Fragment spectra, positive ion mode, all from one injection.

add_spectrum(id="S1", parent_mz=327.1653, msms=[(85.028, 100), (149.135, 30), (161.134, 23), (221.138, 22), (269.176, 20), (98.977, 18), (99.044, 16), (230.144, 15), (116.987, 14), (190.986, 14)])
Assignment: By mass alone: 161.134 C12H17+, 85.028 C4H5O2+. Retention 4.7 min.

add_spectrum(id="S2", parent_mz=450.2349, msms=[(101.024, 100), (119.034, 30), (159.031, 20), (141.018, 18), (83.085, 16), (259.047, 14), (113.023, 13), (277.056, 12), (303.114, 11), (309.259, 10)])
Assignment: By mass alone: 113.023 C5H5O3+, 101.024 C4H5O3+, 83.085 C6H11+. Retention 5.1 min.

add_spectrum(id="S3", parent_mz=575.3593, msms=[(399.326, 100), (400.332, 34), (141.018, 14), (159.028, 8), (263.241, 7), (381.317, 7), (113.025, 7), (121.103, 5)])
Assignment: Precursor loses C6H8O6 to 399.326. By mass alone: 113.025 C5H5O3+. Retention 6.4 min.

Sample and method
Organism or sample type: Homo sapiens
Instrument: impact
Preparation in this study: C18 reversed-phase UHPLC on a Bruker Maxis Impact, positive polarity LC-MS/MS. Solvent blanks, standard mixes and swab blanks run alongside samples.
Clinical group: type 1 diabetes
Method: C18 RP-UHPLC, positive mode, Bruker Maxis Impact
Material: Urine
Study: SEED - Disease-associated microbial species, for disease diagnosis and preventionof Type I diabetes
